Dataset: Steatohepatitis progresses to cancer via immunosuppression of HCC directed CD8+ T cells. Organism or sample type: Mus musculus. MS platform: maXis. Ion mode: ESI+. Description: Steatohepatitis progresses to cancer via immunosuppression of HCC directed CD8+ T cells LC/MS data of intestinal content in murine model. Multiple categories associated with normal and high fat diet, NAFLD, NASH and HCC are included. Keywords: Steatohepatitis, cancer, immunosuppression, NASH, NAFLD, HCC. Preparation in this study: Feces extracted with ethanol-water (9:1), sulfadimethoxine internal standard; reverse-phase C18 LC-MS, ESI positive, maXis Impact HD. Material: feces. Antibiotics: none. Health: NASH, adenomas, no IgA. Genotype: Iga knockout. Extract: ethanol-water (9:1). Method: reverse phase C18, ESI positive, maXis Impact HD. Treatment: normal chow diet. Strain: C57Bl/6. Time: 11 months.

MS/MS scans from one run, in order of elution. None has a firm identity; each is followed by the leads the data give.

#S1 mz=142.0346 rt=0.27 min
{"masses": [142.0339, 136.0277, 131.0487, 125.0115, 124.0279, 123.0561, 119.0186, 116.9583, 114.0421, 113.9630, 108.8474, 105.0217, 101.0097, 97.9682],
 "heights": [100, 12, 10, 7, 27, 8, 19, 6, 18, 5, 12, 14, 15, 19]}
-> Reads as magnesium adduct ion (MgC4H8NO3+). A better scan would help confirm this.

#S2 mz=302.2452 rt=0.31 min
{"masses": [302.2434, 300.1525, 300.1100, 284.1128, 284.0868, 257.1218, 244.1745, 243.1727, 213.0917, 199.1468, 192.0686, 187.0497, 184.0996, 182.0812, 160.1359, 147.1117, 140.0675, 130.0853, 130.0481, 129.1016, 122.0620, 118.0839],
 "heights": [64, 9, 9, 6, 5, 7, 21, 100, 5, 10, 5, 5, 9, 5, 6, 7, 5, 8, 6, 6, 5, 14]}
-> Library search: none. Formula: undetermined. Precursor loses C3H9N to 243.1727. Small ions: 147.1117 C6H15N2O2+.

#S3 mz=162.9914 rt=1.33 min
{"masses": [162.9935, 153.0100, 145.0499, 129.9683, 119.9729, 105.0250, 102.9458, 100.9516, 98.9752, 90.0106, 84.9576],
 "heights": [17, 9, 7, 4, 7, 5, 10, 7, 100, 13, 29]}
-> Reads as inorganic or metal-containing ion. A better scan would help confirm this.

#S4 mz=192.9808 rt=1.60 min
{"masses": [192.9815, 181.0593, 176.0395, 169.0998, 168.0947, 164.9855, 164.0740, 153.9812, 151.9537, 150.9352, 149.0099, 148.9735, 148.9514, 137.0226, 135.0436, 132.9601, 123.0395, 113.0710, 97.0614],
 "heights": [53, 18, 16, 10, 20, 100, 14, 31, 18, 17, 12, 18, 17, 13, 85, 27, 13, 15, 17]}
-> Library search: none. Formula: undetermined. Precursor loses CO to 164.9855, C3H6 to 150.9352, C2H4O2 to 132.9601.

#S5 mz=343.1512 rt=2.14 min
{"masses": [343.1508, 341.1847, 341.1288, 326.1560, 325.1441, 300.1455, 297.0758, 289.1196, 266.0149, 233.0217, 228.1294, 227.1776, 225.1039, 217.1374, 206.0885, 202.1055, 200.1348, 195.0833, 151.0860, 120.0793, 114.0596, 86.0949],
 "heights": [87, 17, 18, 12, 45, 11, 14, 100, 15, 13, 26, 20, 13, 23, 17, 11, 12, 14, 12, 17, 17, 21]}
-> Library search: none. Formula: undetermined. Precursor loses HNCO to 300.1455, 3 H2O to 289.1196. Small ions: 86.0949 C5H12N+.

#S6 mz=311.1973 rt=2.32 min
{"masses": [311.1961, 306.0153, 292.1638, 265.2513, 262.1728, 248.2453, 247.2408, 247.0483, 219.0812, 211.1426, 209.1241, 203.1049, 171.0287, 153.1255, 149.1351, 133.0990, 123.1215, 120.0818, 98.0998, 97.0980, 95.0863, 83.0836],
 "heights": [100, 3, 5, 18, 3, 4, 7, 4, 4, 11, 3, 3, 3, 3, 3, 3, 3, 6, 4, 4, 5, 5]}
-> Tentative composition C16H27N2O4+. Another ion of the same compound would help confirm this.

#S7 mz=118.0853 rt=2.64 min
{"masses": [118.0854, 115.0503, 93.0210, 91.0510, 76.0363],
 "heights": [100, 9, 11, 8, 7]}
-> Tentative composition C5H12NO2+. A better scan would help confirm this.

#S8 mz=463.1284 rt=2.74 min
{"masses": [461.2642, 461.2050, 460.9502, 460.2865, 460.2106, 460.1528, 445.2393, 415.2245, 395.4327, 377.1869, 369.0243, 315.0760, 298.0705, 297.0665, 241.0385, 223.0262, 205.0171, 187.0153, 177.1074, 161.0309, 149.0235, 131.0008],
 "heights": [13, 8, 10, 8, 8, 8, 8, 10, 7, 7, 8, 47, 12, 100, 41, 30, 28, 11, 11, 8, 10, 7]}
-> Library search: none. Ranked ion formulas (unconfirmed): C20H23N4O7S+, score 0.20.

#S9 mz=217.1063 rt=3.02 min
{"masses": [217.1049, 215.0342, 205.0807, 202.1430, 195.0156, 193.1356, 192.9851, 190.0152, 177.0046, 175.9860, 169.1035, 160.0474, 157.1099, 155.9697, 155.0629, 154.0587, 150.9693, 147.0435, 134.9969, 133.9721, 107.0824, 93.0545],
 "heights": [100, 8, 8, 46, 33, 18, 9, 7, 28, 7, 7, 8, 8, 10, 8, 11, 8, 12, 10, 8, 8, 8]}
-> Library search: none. Formula: undetermined. Precursor loses CH4S to 169.1035. Small ions: 93.0545 C3H9O3+.

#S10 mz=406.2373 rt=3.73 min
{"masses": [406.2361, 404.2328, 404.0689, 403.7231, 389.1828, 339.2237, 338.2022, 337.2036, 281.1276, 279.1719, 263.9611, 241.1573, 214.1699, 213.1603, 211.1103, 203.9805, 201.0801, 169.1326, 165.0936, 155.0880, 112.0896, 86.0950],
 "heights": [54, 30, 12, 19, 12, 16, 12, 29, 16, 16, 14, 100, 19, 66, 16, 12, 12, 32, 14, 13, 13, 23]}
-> Tentative composition C21H32N3O5+. A better scan would help confirm this.
Peak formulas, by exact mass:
- m/z 406.2361 precursor
- m/z 337.2036 C19H29O5+ (C2H3N3 lost)
- m/z 241.1573 C17H21O+
- m/z 213.1603 C11H21N2O2+
- m/z 169.1326 C9H17N2O+
- m/z 86.0950 C5H12N+

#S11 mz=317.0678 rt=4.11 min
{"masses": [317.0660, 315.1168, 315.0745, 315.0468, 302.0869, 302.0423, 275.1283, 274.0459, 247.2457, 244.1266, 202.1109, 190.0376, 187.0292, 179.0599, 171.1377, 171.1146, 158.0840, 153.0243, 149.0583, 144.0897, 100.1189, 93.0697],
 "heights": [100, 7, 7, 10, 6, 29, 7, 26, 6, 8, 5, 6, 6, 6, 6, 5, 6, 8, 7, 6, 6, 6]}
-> The ion is C16H13O7+. A better scan would help confirm this.

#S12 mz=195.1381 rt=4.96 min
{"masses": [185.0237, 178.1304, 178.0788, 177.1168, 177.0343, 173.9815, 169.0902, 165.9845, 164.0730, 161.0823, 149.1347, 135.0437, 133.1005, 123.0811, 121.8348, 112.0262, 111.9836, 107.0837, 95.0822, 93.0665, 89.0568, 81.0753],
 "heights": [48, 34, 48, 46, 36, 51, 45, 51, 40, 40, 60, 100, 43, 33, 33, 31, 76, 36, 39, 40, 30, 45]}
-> Tentative composition C12H19O2+.

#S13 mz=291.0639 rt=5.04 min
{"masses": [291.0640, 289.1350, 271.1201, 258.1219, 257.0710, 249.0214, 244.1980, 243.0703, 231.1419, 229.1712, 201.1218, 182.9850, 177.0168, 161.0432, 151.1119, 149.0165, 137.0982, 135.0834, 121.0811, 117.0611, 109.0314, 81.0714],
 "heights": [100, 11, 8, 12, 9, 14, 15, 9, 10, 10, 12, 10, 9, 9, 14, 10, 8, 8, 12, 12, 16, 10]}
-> The ion is C16H12NaO4+. Another ion of the same compound would help confirm this. Much of the strong signal is not assigned to this ion.

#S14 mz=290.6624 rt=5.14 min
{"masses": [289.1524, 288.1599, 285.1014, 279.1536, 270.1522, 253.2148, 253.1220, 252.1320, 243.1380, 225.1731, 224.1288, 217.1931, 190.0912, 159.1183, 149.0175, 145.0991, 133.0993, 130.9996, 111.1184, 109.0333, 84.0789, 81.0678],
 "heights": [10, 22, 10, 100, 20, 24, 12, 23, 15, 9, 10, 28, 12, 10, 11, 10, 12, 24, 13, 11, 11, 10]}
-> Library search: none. Formula: undetermined.

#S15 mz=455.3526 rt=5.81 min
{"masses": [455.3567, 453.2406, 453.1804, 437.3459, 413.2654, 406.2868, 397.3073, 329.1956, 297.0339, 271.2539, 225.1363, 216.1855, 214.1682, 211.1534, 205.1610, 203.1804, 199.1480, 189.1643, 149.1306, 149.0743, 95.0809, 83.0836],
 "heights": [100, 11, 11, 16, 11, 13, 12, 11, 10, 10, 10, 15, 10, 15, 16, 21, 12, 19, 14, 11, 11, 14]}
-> The ion is C30H47O3+.
